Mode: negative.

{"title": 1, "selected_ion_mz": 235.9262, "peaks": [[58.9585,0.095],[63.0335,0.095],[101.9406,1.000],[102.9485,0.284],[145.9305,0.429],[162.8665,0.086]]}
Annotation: Likely inorganic or metal-containing ion. (p = 0.80). RT 8.6 min. CE 35.

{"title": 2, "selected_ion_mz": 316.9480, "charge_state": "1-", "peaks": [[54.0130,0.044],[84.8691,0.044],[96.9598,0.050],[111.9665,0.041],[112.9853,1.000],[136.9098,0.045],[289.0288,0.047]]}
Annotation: Likely inorganic or metal-containing ion. (p = 0.65). RT 8.6 min. CE 35.

{"title": 3, "selected_ion_mz": 297.1531, "charge_state": "1-", "peaks": [[52.0020,0.085],[72.0769,0.075],[96.9600,0.136],[125.9044,0.087],[183.0118,0.730,"C8H7O3S-"],[196.0028,0.072],[297.1529,1.000,"precursor"]]}
Annotation: Tentatively 4-decan-3-ylbenzenesulfonic acid, CCCCCCCC(CC)c1ccc(S(=O)(=O)O)cc1 or a related isomer (C16H26O3S, [M-H]-). A better scan would help confirm this. (p = 0.50). RT 8.7 min. CE 35.

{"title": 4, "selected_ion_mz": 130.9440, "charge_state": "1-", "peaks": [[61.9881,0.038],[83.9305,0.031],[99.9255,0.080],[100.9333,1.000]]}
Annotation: Likely inorganic or metal-containing ion. (p = 0.80). RT 8.7 min. CE 35.

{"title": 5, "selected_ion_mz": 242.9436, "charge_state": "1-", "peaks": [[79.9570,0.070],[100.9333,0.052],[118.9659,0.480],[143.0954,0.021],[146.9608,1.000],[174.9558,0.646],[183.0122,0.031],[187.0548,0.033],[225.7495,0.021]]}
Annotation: Likely inorganic or metal-containing ion. A better scan would help confirm this. (p = 0.78). RT 8.7 min. CE 35.

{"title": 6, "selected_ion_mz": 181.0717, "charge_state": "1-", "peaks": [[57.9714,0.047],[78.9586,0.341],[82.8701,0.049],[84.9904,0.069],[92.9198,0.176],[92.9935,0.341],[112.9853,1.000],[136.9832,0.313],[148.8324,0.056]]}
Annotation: Best ion formula, uncertain: C6H13O6-. Much of the strong signal is not assigned to this ion. RT 8.7 min. CE 35.

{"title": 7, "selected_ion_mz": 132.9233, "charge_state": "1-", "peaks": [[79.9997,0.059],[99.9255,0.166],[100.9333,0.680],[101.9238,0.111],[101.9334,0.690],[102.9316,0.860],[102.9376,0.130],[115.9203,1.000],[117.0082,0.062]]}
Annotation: Likely inorganic or metal-containing ion. (p = 0.80). RT 8.7 min. CE 35.

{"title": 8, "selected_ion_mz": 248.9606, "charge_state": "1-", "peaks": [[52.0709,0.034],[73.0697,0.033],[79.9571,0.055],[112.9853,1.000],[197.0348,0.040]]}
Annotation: Likely inorganic or metal-containing ion. (p = 0.65). RT 8.7 min. CE 35.

{"title": 9, "selected_ion_mz": 325.1844, "charge_state": "1-", "peaks": [[50.8948,0.034],[61.9880,0.036],[62.9717,0.036],[101.9517,0.050],[183.0117,0.518,"C8H7O3S-"],[184.0201,0.104,"C8H8O3S-•"],[209.8977,0.035],[212.9780,0.031],[222.9754,0.032],[325.1841,1.000,"precursor"]]}
Annotation: C18H29O3S-; most likely C18H30O3S as [M-H]-. No structure assigned. A better scan would help confirm this. (p = 0.93). RT 8.7 min. CE 35.
Structure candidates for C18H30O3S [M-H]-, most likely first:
  4-dodecan-2-ylbenzenesulfonic acid, CCCCCCCCCCC(C)c1ccc(S(=O)(=O)O)cc1 0.22
  4-dodecan-3-ylbenzenesulfonic acid, CCCCCCCCCC(CC)c1ccc(S(=O)(=O)O)cc1 0.21
  Dodecylbenzenesulfonic acid, CCCCCCCCCCCCc1ccc(S(=O)(=O)O)cc1 0.04
  something else 0.53

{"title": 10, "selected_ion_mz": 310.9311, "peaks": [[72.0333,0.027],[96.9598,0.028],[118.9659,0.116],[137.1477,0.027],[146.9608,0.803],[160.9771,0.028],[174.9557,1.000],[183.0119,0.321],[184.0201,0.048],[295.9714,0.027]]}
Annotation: Likely inorganic or metal-containing ion. (p = 0.80) The spectrum may be mixed. RT 8.7 min. CE 35.

{"title": 11, "selected_ion_mz": 172.9913, "peaks": [[59.0607,0.058],[79.9571,0.157],[93.0342,1.000,"C6H5O-"],[100.9592,0.052],[108.9212,0.063],[114.9153,0.058],[162.8500,0.055],[172.9914,0.113,"precursor"]]}
Annotation: [M-H]- of C6H6O4S; best candidate, uncertain: Phenylsulfate, O=S(=O)(O)Oc1ccccc1. (p = 0.53). RT 8.7 min. CE 35.
Structure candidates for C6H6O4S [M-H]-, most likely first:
  Phenylsulfate, O=S(=O)(O)Oc1ccccc1 0.53
  O-phenolsulfonic acid, O=S(=O)(O)c1ccccc1O 0.05
  something else 0.42

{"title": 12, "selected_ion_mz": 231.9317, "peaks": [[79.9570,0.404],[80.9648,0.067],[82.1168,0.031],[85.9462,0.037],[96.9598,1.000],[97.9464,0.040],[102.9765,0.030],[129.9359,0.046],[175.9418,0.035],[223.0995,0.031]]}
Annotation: Likely inorganic or metal-containing ion. (p = 0.80) The spectrum may be mixed. RT 8.7 min. CE 35.

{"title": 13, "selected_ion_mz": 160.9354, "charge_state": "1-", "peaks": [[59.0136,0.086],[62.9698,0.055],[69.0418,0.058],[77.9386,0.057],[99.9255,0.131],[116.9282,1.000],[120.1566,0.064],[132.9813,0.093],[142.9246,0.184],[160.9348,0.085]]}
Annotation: Likely inorganic or metal-containing ion. (p = 0.80) The spectrum may be mixed. RT 8.7 min. CE 35.

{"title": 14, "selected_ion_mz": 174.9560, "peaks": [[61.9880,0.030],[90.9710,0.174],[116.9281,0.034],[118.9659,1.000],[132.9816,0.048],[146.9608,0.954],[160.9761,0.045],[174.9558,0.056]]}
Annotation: Probably not a sample metabolite as such: calcium adduct ion, CaC3H3O6-. (p = 0.89). RT 8.7 min. CE 35.

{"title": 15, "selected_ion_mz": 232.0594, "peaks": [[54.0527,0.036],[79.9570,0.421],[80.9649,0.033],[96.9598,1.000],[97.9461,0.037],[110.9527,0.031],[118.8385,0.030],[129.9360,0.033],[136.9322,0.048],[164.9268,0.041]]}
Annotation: Likely inorganic or metal-containing ion. (p = 0.80). RT 8.7 min. CE 35.

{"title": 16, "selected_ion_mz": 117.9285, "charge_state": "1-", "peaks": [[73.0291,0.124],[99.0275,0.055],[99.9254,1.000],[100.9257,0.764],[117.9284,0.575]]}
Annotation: Likely inorganic or metal-containing ion. (p = 0.80). RT 8.7 min. CE 35.

{"title": 17, "selected_ion_mz": 180.9732, "peaks": [[57.8952,0.057],[63.9622,0.058],[78.9587,0.281],[92.9197,0.143],[92.9934,0.381],[93.0343,0.054],[112.9853,1.000,"C2F3O2-"],[136.9832,0.255,"C2HF3NaO2-"],[139.0162,0.100],[167.0453,0.054]]}
Annotation: Likely Trifluoroacetic acid, O=C(O)C(F)(F)F (C2HF3O2, [M-H+HCOONa]-). Another ion of the same compound would help confirm this. (p = 0.72) The spectrum may be mixed. RT 8.7 min. CE 35.

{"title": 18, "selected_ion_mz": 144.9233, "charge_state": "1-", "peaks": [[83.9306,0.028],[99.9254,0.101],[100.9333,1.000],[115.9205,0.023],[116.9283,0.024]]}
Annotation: Likely inorganic or metal-containing ion. (p = 0.80). RT 8.7 min. CE 35.

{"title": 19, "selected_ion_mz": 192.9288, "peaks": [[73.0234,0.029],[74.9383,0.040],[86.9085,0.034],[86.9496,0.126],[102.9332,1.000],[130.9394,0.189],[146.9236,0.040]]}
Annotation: Likely inorganic or metal-containing ion. (p = 0.80). RT 8.7 min. CE 35.

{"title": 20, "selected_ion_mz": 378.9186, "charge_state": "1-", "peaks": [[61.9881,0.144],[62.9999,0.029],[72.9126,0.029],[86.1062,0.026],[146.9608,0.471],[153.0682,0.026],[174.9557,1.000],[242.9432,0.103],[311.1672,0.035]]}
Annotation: Likely inorganic or metal-containing ion. (p = 0.80). RT 8.7 min. CE 35.

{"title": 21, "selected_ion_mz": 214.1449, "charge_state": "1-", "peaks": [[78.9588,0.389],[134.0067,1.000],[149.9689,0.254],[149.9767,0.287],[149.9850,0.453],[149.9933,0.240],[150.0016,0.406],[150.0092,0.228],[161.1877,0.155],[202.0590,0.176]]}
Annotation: The ion is C11H20NO3-. A better scan would help confirm this. Much of the strong signal is not assigned to this ion. The spectrum may be mixed. RT 8.7 min. CE 35.

{"title": 22, "selected_ion_mz": 112.9855, "peaks": [[68.9954,1.000,"CF3-"],[84.9905,0.067,"CF3O-"],[99.0060,0.024],[112.9853,0.035,"precursor"]]}
Annotation: Likely Trifluoroacetic acid, O=C(O)C(F)(F)F (C2HF3O2, [M-H]-). (p = 0.81). RT 8.7 min. CE 35.
Structure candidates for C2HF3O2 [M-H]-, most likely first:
  Trifluoroacetic acid, O=C(O)C(F)(F)F 0.81
  something else 0.19

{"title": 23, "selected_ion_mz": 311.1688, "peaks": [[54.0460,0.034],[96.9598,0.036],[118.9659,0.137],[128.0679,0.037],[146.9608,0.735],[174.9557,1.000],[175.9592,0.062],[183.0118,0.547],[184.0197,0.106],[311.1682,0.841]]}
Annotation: The ion is C17H27O3S-. A better scan would help confirm this. Much of the strong signal is not assigned to this ion. The spectrum may be mixed. RT 8.7 min. CE 35.

{"title": 24, "selected_ion_mz": 297.1532, "charge_state": "1-", "peaks": [[79.9571,0.109],[96.9597,0.073],[183.0118,0.602,"C8H7O3S-"],[297.1527,1.000,"precursor"]]}
Annotation: C16H25O3S-; most likely C16H26O3S as [M-H]-. No structure assigned. (p = 0.71). RT 8.7 min. CE 35.
Structure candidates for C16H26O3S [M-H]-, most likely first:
  4-decan-3-ylbenzenesulfonic acid, CCCCCCCC(CC)c1ccc(S(=O)(=O)O)cc1 0.14
  2-decan-3-ylbenzenesulfonic acid, CCCCCCCC(CC)c1ccccc1S(=O)(=O)O 0.05
  4-decylbenzenesulfonic acid, CCCCCCCCCCc1ccc(S(=O)(=O)O)cc1 0.04
  something else 0.77

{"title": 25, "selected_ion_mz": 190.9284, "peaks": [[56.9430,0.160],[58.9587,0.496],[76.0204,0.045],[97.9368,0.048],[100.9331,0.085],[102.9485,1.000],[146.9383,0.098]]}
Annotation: Likely inorganic or metal-containing ion. (p = 0.80). RT 8.7 min. CE 35.

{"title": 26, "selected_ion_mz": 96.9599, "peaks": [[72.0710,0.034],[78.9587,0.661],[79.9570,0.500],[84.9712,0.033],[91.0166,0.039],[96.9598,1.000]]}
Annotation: Likely inorganic or metal-containing ion. (p = 0.65). RT 8.7 min. CE 35.

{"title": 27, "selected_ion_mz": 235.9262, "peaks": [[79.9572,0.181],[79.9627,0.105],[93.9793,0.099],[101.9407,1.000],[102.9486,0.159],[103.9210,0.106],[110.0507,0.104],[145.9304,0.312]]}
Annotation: Likely inorganic or metal-containing ion. (p = 0.80). RT 8.7 min. CE 35.

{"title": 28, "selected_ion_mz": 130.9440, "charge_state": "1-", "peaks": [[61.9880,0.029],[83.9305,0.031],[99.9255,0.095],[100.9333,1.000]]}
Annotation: Likely inorganic or metal-containing ion. (p = 0.80). RT 8.8 min. CE 35.

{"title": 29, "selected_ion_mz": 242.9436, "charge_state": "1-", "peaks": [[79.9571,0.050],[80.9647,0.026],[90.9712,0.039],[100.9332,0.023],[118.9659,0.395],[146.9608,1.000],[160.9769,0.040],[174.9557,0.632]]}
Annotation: Likely inorganic or metal-containing ion. (p = 0.80). RT 8.8 min. CE 35.

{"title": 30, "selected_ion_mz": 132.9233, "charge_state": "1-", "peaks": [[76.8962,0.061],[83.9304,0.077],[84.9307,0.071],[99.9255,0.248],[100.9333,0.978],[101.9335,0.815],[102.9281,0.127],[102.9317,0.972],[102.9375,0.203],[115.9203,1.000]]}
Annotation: Likely inorganic or metal-containing ion. (p = 0.80). RT 8.8 min. CE 35.

{"title": 31, "selected_ion_mz": 325.1844, "charge_state": "1-", "peaks": [[132.1140,0.028],[139.1526,0.023],[146.9609,0.044],[183.0117,0.534,"C8H7O3S-"],[184.0195,0.061,"C8H8O3S-•"],[325.1839,1.000,"precursor"]]}
Annotation: Tentatively Dodecylbenzenesulfonic acid, CCCCCCCCCCCCc1ccc(S(=O)(=O)O)cc1 or a related isomer (C18H30O3S, [M-H]-). (p = 0.60). RT 8.8 min. CE 35.
Structure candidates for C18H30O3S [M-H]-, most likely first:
  Dodecylbenzenesulfonic acid, CCCCCCCCCCCCc1ccc(S(=O)(=O)O)cc1 0.60
  4-dodecan-3-ylbenzenesulfonic acid, CCCCCCCCCC(CC)c1ccc(S(=O)(=O)O)cc1 0.11
  something else 0.29

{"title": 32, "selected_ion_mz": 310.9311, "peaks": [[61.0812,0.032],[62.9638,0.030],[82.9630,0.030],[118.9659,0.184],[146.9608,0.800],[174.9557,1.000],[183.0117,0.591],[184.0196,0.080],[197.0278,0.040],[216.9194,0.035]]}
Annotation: Likely inorganic or metal-containing ion. (p = 0.80) The spectrum may be mixed. RT 8.8 min. CE 35.

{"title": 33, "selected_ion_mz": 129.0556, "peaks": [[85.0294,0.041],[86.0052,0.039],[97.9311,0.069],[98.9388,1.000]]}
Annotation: Best ion formula, uncertain: C6H9O3-. A better scan would help confirm this. Much of the strong signal is not assigned to this ion. The spectrum may be mixed. RT 8.8 min. CE 35.

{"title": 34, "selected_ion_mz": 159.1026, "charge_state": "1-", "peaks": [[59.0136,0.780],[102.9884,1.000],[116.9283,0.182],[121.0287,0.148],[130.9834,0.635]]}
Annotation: The ion is C8H15O3-. Much of the strong signal is not assigned to this ion. The spectrum may be mixed. RT 8.8 min. CE 35.

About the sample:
Species: Homo sapiens
MS platform: Thermo Fusion Tribrid Orbitrap
Sample: clinical group: non-IBD control; treatment: none (non-IBD control); material: colon biopsy; factor: Control; sample source: Biopsy; chromatography: Reversed phase; ACQUITY UPLC CSH C18 (100 x 1 mm, 1.7 um)
Dataset: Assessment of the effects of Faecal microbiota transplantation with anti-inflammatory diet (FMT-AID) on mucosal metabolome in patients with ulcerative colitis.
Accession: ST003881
